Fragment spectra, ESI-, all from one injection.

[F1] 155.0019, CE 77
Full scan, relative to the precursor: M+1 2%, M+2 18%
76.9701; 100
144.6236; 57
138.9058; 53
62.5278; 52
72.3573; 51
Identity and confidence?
Best ion formula, uncertain: C3H7O5S-. A better scan would help confirm this. RT 35 s.

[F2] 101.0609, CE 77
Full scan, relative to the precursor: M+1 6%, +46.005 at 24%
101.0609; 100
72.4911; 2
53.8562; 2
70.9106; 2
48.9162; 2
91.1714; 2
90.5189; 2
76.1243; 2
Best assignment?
The ion is C5H9O2-. A better scan would help confirm this. RT 35 s.

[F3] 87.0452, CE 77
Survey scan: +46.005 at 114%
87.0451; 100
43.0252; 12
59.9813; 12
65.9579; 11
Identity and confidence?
Best ion formula, uncertain: C4H7O2-. RT 35 s.

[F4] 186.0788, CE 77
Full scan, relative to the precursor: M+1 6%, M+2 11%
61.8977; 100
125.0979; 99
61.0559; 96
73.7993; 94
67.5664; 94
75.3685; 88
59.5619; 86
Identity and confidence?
The ion is C9H8N5-. A better scan would help confirm this. Much of the strong signal is not assigned to this ion. RT 37 s.

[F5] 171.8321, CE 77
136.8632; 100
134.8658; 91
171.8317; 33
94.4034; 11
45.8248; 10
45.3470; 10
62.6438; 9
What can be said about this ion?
Likely inorganic or metal-containing ion. A better scan would help confirm this. RT 37 s.

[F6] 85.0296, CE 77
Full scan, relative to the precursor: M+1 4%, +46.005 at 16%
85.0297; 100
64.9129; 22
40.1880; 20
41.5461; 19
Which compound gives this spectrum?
Best ion formula, uncertain: C4H5O2-. A better scan would help confirm this. RT 37 s.

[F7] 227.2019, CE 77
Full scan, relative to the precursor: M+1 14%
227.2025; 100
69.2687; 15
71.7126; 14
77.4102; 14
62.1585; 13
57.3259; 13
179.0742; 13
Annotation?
The ion is C14H27O2-. A better scan would help confirm this. RT 37 s.

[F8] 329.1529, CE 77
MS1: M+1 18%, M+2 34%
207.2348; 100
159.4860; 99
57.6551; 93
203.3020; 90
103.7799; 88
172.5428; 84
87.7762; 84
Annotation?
Best ion formula, uncertain: C17H26ClO4-. A better scan would help confirm this. Much of the strong signal is not assigned to this ion. RT 37 s.

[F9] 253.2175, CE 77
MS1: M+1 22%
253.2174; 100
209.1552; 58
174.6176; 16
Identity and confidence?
C16H29O2-; most likely C16H30O2 as [M-H]-. No structure assigned. A better scan would help confirm this. RT 37 s.
Annotated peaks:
- 253.2174 C16H29O2- precursor
- 209.1552 C13H21O2-

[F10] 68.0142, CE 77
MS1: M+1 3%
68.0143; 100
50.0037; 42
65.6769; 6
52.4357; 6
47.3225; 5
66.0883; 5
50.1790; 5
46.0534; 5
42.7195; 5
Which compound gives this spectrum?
C3H2NO-; most likely C3H3NO as [M-H]-. No structure assigned. RT 37 s.
Annotated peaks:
- 68.0143 C3H2NO- precursor
- 50.0037 C3N-

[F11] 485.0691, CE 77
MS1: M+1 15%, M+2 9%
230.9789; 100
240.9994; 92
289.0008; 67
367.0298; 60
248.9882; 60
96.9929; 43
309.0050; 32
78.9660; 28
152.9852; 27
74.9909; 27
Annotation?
No confident match or formula. RT 39 s.

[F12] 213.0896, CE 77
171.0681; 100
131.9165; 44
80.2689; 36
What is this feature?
C10H9N6-; most likely C10H10N6 as [M-H]-. No structure assigned. A better scan would help confirm this. RT 39 s.
Candidates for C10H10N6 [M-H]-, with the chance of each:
- Cc1ccc2nc(N)nc-2c2[nH]c(N)nc12 23%
- parazoanthoxanthin A, Cc1c2nc(N)nc-2ccc2[nH]c(N)nc12 3%
- other 74%
Annotated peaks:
- 171.0681 C9H7N4-

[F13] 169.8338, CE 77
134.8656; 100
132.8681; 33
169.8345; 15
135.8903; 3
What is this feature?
Likely inorganic or metal-containing ion. A better scan would help confirm this. RT 40 s.

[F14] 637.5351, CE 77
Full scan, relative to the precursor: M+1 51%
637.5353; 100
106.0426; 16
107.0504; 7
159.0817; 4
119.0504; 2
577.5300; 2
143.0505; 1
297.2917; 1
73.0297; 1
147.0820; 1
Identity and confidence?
Likely 2-octaprenylphenol, CC(C)=CCCC(C)=CCCC(C)=CCCC(C)=CCCC(C)=CCCC(C)=CCCC(C)=CCCC(C)=CCc1ccccc1O (C46H70O, [M-H]-). Likely class: Prenol lipids. RT 40 s.
Candidates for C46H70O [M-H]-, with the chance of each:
- 2-octaprenylphenol, CC(C)=CCCC(C)=CCCC(C)=CCCC(C)=CCCC(C)=CCCC(C)=CCCC(C)=CCCC(C)=CCc1ccccc1O 72%
- other 28%
Annotated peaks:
- 637.5353 C46H69O- precursor
- 159.0817 C11H11O- (piece *CC(C)=CCc1ccccc1O)
- 147.0820 C10H11O- (piece *C(C)=CCc1ccccc1O)
- 143.0505 C10H7O-
- 119.0504 C8H7O-
- 107.0504 C7H7O- (piece *Cc1ccccc1O)
- 106.0426 C7H6O-•

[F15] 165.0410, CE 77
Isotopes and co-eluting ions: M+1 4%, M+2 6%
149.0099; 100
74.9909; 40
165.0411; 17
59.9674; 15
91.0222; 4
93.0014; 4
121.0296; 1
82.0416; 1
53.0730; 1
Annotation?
Candidate ion formulas, none certain: C6H13OS2-, score 0.57. If right, neutral C6H14OS2, [M-H]-. If C6H13OS2-: assigned ions: 149.0099 C5H9OS2-, 74.9909 C2H3OS-. RT 40 s.

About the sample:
Source: Escherichia coli
MS platform: Thermo Orbitrap Exploris 240
Material: bacterial cell pellet
Treatment: untreated growth control
Strain: clinical isolate
Time: 2 h
Title: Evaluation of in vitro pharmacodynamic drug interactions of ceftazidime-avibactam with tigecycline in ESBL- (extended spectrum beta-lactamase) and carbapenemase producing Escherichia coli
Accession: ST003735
